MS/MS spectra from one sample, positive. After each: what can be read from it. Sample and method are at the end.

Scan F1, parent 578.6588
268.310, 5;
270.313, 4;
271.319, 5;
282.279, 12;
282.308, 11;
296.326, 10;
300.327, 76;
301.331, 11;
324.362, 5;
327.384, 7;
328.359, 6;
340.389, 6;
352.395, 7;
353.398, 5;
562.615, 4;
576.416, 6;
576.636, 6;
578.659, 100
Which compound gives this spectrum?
Ion formula probably C40H84N+. Much of the strong signal is not assigned to this ion. It comes off at 10.5 min.

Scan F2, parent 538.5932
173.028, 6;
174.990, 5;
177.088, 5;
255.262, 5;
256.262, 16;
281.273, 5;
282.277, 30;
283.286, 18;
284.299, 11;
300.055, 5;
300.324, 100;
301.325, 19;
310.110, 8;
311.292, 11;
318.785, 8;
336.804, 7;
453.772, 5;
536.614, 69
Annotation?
The ion is C36H76NO+. This scan alone may not settle the call. It comes off at 9.9 min.

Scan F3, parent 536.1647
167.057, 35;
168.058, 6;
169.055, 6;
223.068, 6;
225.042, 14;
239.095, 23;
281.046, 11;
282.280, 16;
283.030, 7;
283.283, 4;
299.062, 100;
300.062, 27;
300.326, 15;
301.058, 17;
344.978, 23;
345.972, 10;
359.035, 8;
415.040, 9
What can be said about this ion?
Reads as siloxane background ion. (p = 0.95). It comes off at 9.6 min.

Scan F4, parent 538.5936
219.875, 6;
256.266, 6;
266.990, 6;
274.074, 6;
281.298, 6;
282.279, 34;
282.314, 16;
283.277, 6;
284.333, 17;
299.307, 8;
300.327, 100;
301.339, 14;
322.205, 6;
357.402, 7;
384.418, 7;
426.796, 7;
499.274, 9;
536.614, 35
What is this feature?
Ion formula probably C36H76NO+. (p = 0.60). It comes off at 12.0 min.
Assigned peaks: 300.327 = C19H42NO+; 284.333 = C19H42N+

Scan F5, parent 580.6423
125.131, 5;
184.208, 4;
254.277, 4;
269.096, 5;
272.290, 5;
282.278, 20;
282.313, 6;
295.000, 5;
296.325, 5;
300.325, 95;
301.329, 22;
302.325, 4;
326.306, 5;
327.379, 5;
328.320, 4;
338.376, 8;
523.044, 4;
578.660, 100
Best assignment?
Ion formula probably C39H82NO+. This scan alone may not settle the call. It comes off at 11.2 min.

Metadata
Acquired on: maXis
Study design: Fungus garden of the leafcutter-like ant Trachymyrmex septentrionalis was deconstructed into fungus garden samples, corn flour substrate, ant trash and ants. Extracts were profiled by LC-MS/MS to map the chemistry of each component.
Run type: blank
Method: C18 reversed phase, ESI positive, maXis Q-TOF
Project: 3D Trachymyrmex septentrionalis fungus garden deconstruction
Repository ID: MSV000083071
